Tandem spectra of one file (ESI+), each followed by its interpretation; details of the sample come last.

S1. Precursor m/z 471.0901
185.042 [246] <C6H10NaO5+>; 308.029 [61] <C15H9NaO6+•>
309.037 [153] <C15H10NaO6+>; 338.064 [8]
471.090 [1000] <C21H20NaO11+ precursor>
Result: Likely Kaempferol-3-O-glucoside, O=c1c(OC2OC(CO)C(O)C(O)C2O)c(-c2ccc(O)cc2)oc2cc(O)cc(O)c12 or a close isomer (C21H20O11, [M+Na]+). (p = 0.82). Elutes at 284 s.
Ranked candidates for C21H20O11 [M+Na]+: Kaempferol-3-O-glucoside, O=c1c(OC2OC(CO)C(O)C(O)C2O)c(-c2ccc(O)cc2)oc2cc(O)cc(O)c12 (82%); kaempferol 3-O-glucofuranoside, O=c1c(OC2OC(C(O)CO)C(O)C2O)c(-c2ccc(O)cc2)oc2cc(O)cc(O)c12 (4%); none of these (14%)

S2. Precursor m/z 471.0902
69.030 [8]; 111.975 [8]
185.042 [232] <C6H10NaO5+>; 233.269 [10]
308.029 [63] <C15H9NaO6+•>; 309.037 [160] <C15H10NaO6+>
398.403 [10]; 437.513 [10]
471.090 [1000] <C21H20NaO11+ precursor>
Result: Likely Kaempferol-3-O-glucoside, O=c1c(OC2OC(CO)C(O)C(O)C2O)c(-c2ccc(O)cc2)oc2cc(O)cc(O)c12 or a close isomer (C21H20O11, [M+Na]+). (p = 0.81). Elutes at 285 s.
Ranked candidates for C21H20O11 [M+Na]+: Kaempferol-3-O-glucoside, O=c1c(OC2OC(CO)C(O)C(O)C2O)c(-c2ccc(O)cc2)oc2cc(O)cc(O)c12 (81%); kaempferol 3-O-glucofuranoside, O=c1c(OC2OC(C(O)CO)C(O)C2O)c(-c2ccc(O)cc2)oc2cc(O)cc(O)c12 (4%); none of these (15%)

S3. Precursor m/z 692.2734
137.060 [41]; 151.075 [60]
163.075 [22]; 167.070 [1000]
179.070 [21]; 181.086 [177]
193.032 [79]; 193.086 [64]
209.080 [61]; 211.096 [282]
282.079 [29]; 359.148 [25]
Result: Candidate ion formulas, none certain: C28H47NNaO17+, score 0.55. The first would be C28H47NO17 as [M+Na]+. Assuming C28H47NNaO17+: assigned ions: 211.096 C11H15O4+, 209.080 C11H13O4+, 193.086 C11H13O3+, 193.032 C4H10NaO7+, 181.086 C10H13O3+, 167.070 C9H11O3+, 151.075 C9H11O2+, 137.060 C8H9O2+. Elutes at 286 s.

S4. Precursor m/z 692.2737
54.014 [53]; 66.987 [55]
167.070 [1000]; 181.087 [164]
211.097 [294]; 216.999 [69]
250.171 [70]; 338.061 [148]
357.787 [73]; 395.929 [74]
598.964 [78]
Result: Candidate ion formulas, none certain: C23H51NO20P+, score 0.10. Elutes at 287 s.

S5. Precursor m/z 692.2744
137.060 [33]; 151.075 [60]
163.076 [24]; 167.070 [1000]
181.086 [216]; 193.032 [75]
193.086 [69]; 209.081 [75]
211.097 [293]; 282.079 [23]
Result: Candidate ion formulas, none certain: C28H47NNaO17+, score 0.57. The first would be C28H47NO17 as [M+Na]+. Assuming C28H47NNaO17+: peaks explained: 211.097 C11H15O4+, 209.081 C11H13O4+, 193.086 C11H13O3+, 193.032 C4H10NaO7+, 181.086 C10H13O3+, 167.070 C9H11O3+, 151.075 C9H11O2+. Elutes at 289 s.

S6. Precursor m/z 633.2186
121.029 [201] <C7H5O2+>; 151.075 [128] <C9H11O2+>
161.096 [1000] <C11H13O+>; 165.091 [83] <C10H13O2+>
179.106 [104] <C11H15O2+>; 189.091 [115] <C12H13O2+>
195.029 [283] <C9H7O5+>; 207.102 [529] <C12H15O3+>
225.113 [138] <C12H17O4+>; 259.060 [68] <C14H11O5+>
271.060 [755] <C15H11O5+>; 289.071 [105] <C15H13O6+>
313.070 [178] <C17H13O6+>; 325.070 [79] <C18H13O6+>
Result: C31H37O14+; most likely C31H36O14 as [M+H]+. No structure assigned. (p = 0.83). Elutes at 291 s.

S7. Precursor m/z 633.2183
121.029 [300] <C7H5O2+>; 137.096 [189] <C9H13O+>
161.096 [913] <C11H13O+>; 165.091 [523] <C10H13O2+>
179.107 [125] <C11H15O2+>; 189.091 [224] <C12H13O2+>
195.029 [318] <C9H7O5+>; 207.101 [546] <C12H15O3+>
225.112 [97] <C12H17O4+>; 247.061 [92] <C13H11O5+>
271.060 [1000] <C15H11O5+>; 289.069 [143] <C15H13O6+>
313.071 [137] <C17H13O6+>; 387.165 [148] <C18H27O9+>
Result: C31H37O14+; most likely C31H36O14 as [M+H]+. No structure assigned. Likely class: Organooxygen compounds. (p = 0.83). Elutes at 293 s.

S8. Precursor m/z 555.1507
62.980 [66]; 121.028 [89] <C7H5O2+>
147.044 [1000] <C9H7O2+>; 148.105 [79]
190.943 [63]; 195.030 [90] <C9H7O5+>
271.059 [136] <C15H11O5+>; 338.060 [142]
393.224 [117]; 417.097 [100] <C24H17O7+>
452.415 [75]; 456.407 [77]
Result: C28H27O12+; most likely C28H26O12 as [M+H]+. No structure assigned. (p = 0.88). Elutes at 295 s.
Ranked candidates for C28H26O12 [M+H]+: O=C(C=Cc1ccc(O)cc1)OC1C(c2c(O)cc(O)c(C(=O)c3ccc(O)cc3)c2O)OC(CO)C(O)C1O (in silico) (14%); none of these (86%)

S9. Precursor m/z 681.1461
72.990 [59]; 121.029 [1000] <C7H5O2+>
131.033 [57]; 131.894 [58]
153.018 [526] <C7H5O4+>; 261.040 [113] <C13H9O6+>
271.060 [248] <C15H11O5+>; 309.068 [71]
313.071 [130] <C17H13O6+>; 325.073 [116]
355.080 [90] <C19H15O7+>; 363.153 [61]
525.169 [62]; 605.849 [78]
Result: C33H29O16+; most likely C33H28O16 as [M+H]+. No structure assigned. Likely class: Organooxygen compounds. (p = 0.95). Elutes at 296 s.
Ranked candidates for C33H28O16 [M+H]+: O=C(OCC1OC(c2c(O)cc(O)c(C(=O)c3ccc(O)cc3)c2O)C(OC(=O)c2ccc(O)cc2)C(O)C1O)c1cc(O)c(O)c(O)c1 (in silico) (5%); O=C(OCC1OC(c2c(O)cc(O)c(C(=O)c3ccc(O)cc3)c2O)C(OC(=O)c2cc(O)c(O)c(O)c2)C(O)C1O)c1ccc(O)cc1 (in silico) (4%); O=C(OC1C(CO)OC(c2c(O)cc(O)c(C(=O)c3ccc(O)cc3)c2O)C(OC(=O)c2ccc(O)cc2)C1O)c1cc(O)c(O)c(O)c1 (3%); O=C(OC1C(c2c(O)cc(O)c(C(=O)c3ccc(O)cc3)c2O)OC(CO)C(O)C1OC(=O)c1ccc(O)cc1)c1cc(O)c(O)c(O)c1 (in silico) (3%); none of these (85%)

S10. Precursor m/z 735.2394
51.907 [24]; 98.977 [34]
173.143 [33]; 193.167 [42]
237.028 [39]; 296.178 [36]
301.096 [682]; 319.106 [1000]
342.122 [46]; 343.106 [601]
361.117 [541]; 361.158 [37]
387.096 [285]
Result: Candidate ion formulas, none certain: C29H43N4O16S+, score 0.25. Elutes at 299 s.

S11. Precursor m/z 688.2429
137.059 [170] <C8H9O2+>; 151.039 [426] <C8H7O3+>
167.070 [92] <C9H11O3+>; 179.069 [43] <C10H11O3+>
181.050 [71] <C9H9O4+>; 191.070 [1000] <C11H11O3+>
193.032 [99] <C10H9O2S+>; 205.086 [40]
209.081 [81] <C11H13O4+>; 233.080 [51] <C13H13O4+>
235.095 [41]; 263.091 [144] <C14H15O5+>
355.118 [127] <C20H19O6+>; 387.144 [363] <C21H23O7+>
Result: Ion formula probably C34H42NO12S+. (p = 0.53). Elutes at 300 s.

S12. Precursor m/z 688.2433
131.049 [40]; 137.060 [132] <C8H9O2+>
147.044 [57] <C9H7O2+>; 151.039 [515] <C8H7O3+>
167.071 [76] <C9H11O3+>; 181.050 [110] <C9H9O4+>
191.070 [1000] <C11H11O3+>; 193.032 [106] <C10H9O2S+>
209.082 [49]; 233.081 [54] <C13H13O4+>
263.091 [132] <C14H15O5+>; 327.122 [54] <C19H19O5+>
355.119 [148] <C20H19O6+>; 387.144 [376] <C21H23O7+>
Result: Ion formula probably C34H42NO12S+. (p = 0.53). Elutes at 303 s.

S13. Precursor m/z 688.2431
131.049 [52] <C9H7O+>; 137.060 [142] <C8H9O2+>
151.039 [484] <C8H7O3+>; 167.070 [72] <C9H11O3+>
179.071 [51] <C10H11O3+>; 181.050 [120] <C9H9O4+>
191.070 [1000] <C11H11O3+>; 193.032 [101] <C10H9O2S+>
209.081 [57] <C11H13O4+>; 263.091 [155] <C14H15O5+>
355.117 [120] <C20H19O6+>; 369.132 [48]
387.144 [360] <C21H23O7+>; 517.184 [70] <C30H29O8+>
Result: Ion formula probably C34H42NO12S+. (p = 0.53). Elutes at 304 s.

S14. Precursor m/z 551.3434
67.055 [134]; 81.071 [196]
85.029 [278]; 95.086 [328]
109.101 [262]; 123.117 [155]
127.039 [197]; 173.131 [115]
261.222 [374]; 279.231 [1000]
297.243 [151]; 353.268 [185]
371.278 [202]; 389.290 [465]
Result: Losses from the precursor: C6H10O5 to 389.290, C6H12O6 to 371.278. Candidate ion formulas, none certain: C27H51O11+, score 0.67. The first would be C27H50O11 as [M+H]+. Assuming C27H51O11+: main product ions: 389.290 C21H41O6+, 371.278 C21H39O5+, 353.268 C21H37O4+, 297.243 C18H33O3+, 279.231 C18H31O2+, 261.222 C18H29O+, 127.039 C6H7O3+, 123.117 C9H15+, 109.101 C8H13+, 95.086 C7H11+, 85.029 C4H5O2+, 81.071 C6H9+, 67.055 C5H7+. Elutes at 304 s.

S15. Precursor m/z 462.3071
71.050 [98] <C4H7O+>; 95.086 [99] <C7H11+>
99.081 [77] <C6H11O+>; 125.097 [171] <C8H13O+>
127.112 [77] <C8H15O+>; 133.101 [434] <C10H13+>
143.107 [529] <C8H15O2+>; 145.102 [78] <C11H13+>
149.133 [161] <C11H17+>; 167.143 [1000] <C11H19O+>
201.164 [95] <C15H21+>; 219.174 [862] <C15H23O+>
237.186 [230] <C15H25O2+>; 248.868 [62]
Result: C23H44NO8+; most likely C23H40O8 as [M+NH4]+. No structure assigned. (p = 0.79). Elutes at 305 s.

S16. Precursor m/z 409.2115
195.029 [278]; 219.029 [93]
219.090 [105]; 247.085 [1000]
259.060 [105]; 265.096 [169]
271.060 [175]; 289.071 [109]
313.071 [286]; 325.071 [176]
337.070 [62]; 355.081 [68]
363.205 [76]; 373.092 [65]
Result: Likely metal adduct ion. (p = 0.68). Elutes at 306 s.

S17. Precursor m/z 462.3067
96.867 [60]; 133.050 [65] <C5H9O4+>
133.101 [1000] <C10H13+>; 143.107 [227] <C8H15O2+>
147.116 [63] <C11H15+>; 149.132 [62] <C11H17+>
167.143 [341] <C11H19O+>; 172.898 [63]
219.174 [261] <C15H23O+>; 237.185 [89] <C15H25O2+>
304.889 [67]; 331.695 [60]
342.224 [62]; 405.801 [64]
Result: Ion formula probably C23H44NO8+. (p = 0.51). Elutes at 307 s.

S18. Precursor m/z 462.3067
71.050 [46] <C4H7O+>; 95.086 [52] <C7H11+>
121.101 [44] <C9H13+>; 125.096 [130] <C8H13O+>
127.112 [52] <C8H15O+>; 133.101 [234] <C10H13+>
143.107 [435] <C8H15O2+>; 147.117 [63] <C11H15+>
149.132 [146] <C11H17+>; 167.143 [1000] <C11H19O+>
169.122 [51] <C10H17O2+>; 201.164 [113] <C15H21+>
219.174 [818] <C15H23O+>; 237.185 [227] <C15H25O2+>
Result: C23H44NO8+; most likely C23H40O8 as [M+NH4]+. No structure assigned. (p = 0.81). Elutes at 310 s.

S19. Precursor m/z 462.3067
71.050 [73] <C4H7O+>; 109.102 [66] <C8H13+>
125.097 [158] <C8H13O+>; 133.101 [325] <C10H13+>
143.107 [336] <C8H15O2+>; 145.101 [66] <C11H13+>
147.117 [84] <C11H15+>; 149.132 [170] <C11H17+>
167.143 [1000] <C11H19O+>; 169.122 [64] <C10H17O2+>
201.164 [114] <C15H21+>; 219.174 [735] <C15H23O+>
237.185 [238] <C15H25O2+>; 338.055 [90]
Result: C23H44NO8+; most likely C23H40O8 as [M+NH4]+. No structure assigned. (p = 0.81). Elutes at 311 s.

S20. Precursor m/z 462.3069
54.972 [58]; 96.030 [62]
107.086 [84] <C8H11+>; 125.096 [198] <C8H13O+>
133.101 [308] <C10H13+>; 143.107 [461] <C8H15O2+>
147.117 [89] <C11H15+>; 149.132 [173] <C11H17+>
162.881 [72]; 167.143 [1000] <C11H19O+>
180.214 [68]; 201.164 [89] <C15H21+>
219.174 [730] <C15H23O+>; 237.184 [159] <C15H25O2+>
Result: C23H44NO8+; most likely C23H40O8 as [M+NH4]+. No structure assigned. (p = 0.79). Elutes at 312 s.

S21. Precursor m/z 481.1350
61.029 [171] <C2H5O2+>; 85.029 [206] <C4H5O2+>
91.039 [268] <C3H7O3+>; 97.029 [105] <C5H5O2+>
127.039 [116] <C6H7O3+>; 139.039 [172] <C7H7O3+>
151.039 [170] <C8H7O3+>; 153.055 [448] <C8H9O3+>
155.034 [179] <C7H7O4+>; 165.055 [236] <C9H9O3+>
179.034 [86] <C9H7O4+>; 291.086 [176] <C15H15O6+>
301.070 [654] <C16H13O6+>; 319.081 [1000] <C16H15O7+>
Result: C22H25O12+; most likely C22H24O12 as [M+H]+. No structure assigned. Likely class: Flavonoids. (p = 0.82). Elutes at 316 s.

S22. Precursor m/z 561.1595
62.045 [27]; 110.131 [29]
153.018 [103] <C7H5O4+>; 172.053 [34]
206.903 [33]; 271.060 [132] <C15H11O5+>
317.084 [401] <C11H18NaO9+>; 322.662 [36]
453.100 [1000] <C18H22NaO12+>; 561.157 [494] <C25H30NaO13+ precursor>
Result: Ion formula probably C25H30NaO13+. A better scan would help confirm this. (p = 0.80). Elutes at 334 s.
Ranked candidates for C25H30O13 [M+Na]+: O=C(OCc1ccccc1)c1ccc(OC2OC(COC3OCC(O)C(O)C3O)C(O)C(O)C2O)cc1O (8%); O=C(OCc1ccccc1)c1c(O)cccc1OC1OC(CO)C(O)C(O)C1OC1OCC(O)(CO)C1O (3%); none of these (89%)

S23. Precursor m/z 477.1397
103.040 [113] <C4H7O3+>; 115.076 [146] <C6H11O2+>
273.039 [978] <C14H9O6+>; 285.040 [152] <C15H9O6+>
301.038 [112]; 301.070 [688] <C16H13O6+>
303.050 [1000] <C15H11O7+>; 327.051 [461] <C17H11O7+>
338.120 [146]; 339.050 [183]
351.050 [459]; 369.062 [727]
387.070 [171] <C19H15O9+ (loss of C4H10O2)>; 405.086 [73]
Result: C23H25O11+; most likely C23H24O11 as [M+H]+. No structure assigned. Likely class: Benzopyrans. (p = 0.77). Elutes at 339 s.

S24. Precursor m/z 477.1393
69.034 [91] <C4H5O+>; 115.076 [147] <C6H11O2+>
157.086 [74] <C8H13O3+>; 273.039 [682] <C14H9O6+>
285.039 [71] <C15H9O6+>; 301.070 [861] <C16H13O6+>
303.050 [1000] <C15H11O7+>; 327.050 [522] <C17H11O7+>
338.113 [128]; 339.051 [113]
351.049 [443]; 369.060 [577]
381.097 [105] <C21H17O7+ (loss of C2H8O4)>; 387.073 [258]
Result: C23H25O11+; most likely C23H24O11 as [M+H]+. No structure assigned. Likely class: Benzopyrans. (p = 0.75). Elutes at 339 s.

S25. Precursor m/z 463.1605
103.039 [118] <C4H7O3+>; 115.076 [265] <C6H11O2+>
121.029 [342] <C7H5O2+>; 183.029 [122] <C8H7O5+>
195.029 [1000] <C9H7O5+>; 219.029 [385] <C11H7O5+>
259.060 [282] <C14H11O5+>; 261.039 [352] <C13H9O6+>
271.060 [670] <C15H11O5+>; 289.070 [263] <C15H13O6+>
313.071 [844] <C17H13O6+>; 325.070 [239]
337.070 [322]; 355.081 [285]
Result: C23H27O10+; most likely C23H26O10 as [M+H]+. No structure assigned. Likely class: Organooxygen compounds. (p = 0.77). Elutes at 343 s.

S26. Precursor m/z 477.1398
115.076 [175] <C6H11O2+>; 273.039 [694] <C14H9O6+>
285.039 [136] <C15H9O6+>; 299.055 [101] <C16H11O6+>
301.070 [869] <C16H13O6+>; 303.050 [1000] <C15H11O7+>
327.050 [557] <C17H11O7+>; 339.049 [134]
351.049 [314]; 357.060 [81] <C18H13O8+>
369.060 [860]; 381.096 [97] <C21H17O7+ (loss of C2H8O4)>
387.071 [218] <C19H15O9+ (loss of C4H10O2)>; 441.120 [96]
Result: C23H25O11+; most likely C23H24O11 as [M+H]+. No structure assigned. Likely class: Benzopyrans. (p = 0.76). Elutes at 347 s.

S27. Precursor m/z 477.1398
103.039 [91] <C4H7O3+>; 115.076 [152] <C6H11O2+>
273.039 [829] <C14H9O6+>; 285.039 [136] <C15H9O6+>
301.071 [120] <C16H13O6+>; 303.050 [1000] <C15H11O7+>
327.050 [570] <C17H11O7+>; 339.050 [160]
351.050 [430]; 357.060 [110] <C18H13O8+>
369.060 [759]; 381.097 [117] <C21H17O7+ (loss of C2H8O4)>
387.071 [259] <C19H15O9+ (loss of C4H10O2)>; 459.129 [105] <C23H23O10+ (loss of H2O)>
Result: C23H25O11+; most likely C23H24O11 as [M+H]+. No structure assigned. (p = 0.78). Elutes at 348 s.

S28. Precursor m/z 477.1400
115.076 [118] <C6H11O2+>; 261.039 [86] <C13H9O6+>
273.039 [1000] <C14H9O6+>; 285.039 [309] <C15H9O6+>
301.071 [245] <C16H13O6+>; 303.050 [798] <C15H11O7+>
327.050 [583] <C17H11O7+>; 338.099 [85]
339.048 [164]; 351.050 [357]
357.060 [110] <C18H13O8+>; 369.060 [664]
381.097 [96] <C21H17O7+ (loss of C2H8O4)>; 387.071 [270] <C19H15O9+ (loss of C4H10O2)>
Result: C23H25O11+; most likely C23H24O11 as [M+H]+. No structure assigned. (p = 0.78). Elutes at 351 s.

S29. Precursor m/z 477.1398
57.071 [81] <C4H9+>; 115.076 [121] <C6H11O2+>
261.039 [81] <C13H9O6+>; 273.039 [1000] <C14H9O6+>
285.040 [284] <C15H9O6+>; 301.070 [460] <C16H13O6+>
303.050 [841] <C15H11O7+>; 327.049 [501] <C17H11O7+>
339.049 [157]; 351.050 [366]
357.060 [119] <C18H13O8+>; 369.061 [827]
387.071 [150] <C19H15O9+ (loss of C4H10O2)>; 459.126 [157]
Result: C23H25O11+; most likely C23H24O11 as [M+H]+. No structure assigned. Likely class: Benzopyrans. (p = 0.77). Elutes at 352 s.

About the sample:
Sample origin: Mangifera indica
Acquired on: Orbitrap Fusion
Study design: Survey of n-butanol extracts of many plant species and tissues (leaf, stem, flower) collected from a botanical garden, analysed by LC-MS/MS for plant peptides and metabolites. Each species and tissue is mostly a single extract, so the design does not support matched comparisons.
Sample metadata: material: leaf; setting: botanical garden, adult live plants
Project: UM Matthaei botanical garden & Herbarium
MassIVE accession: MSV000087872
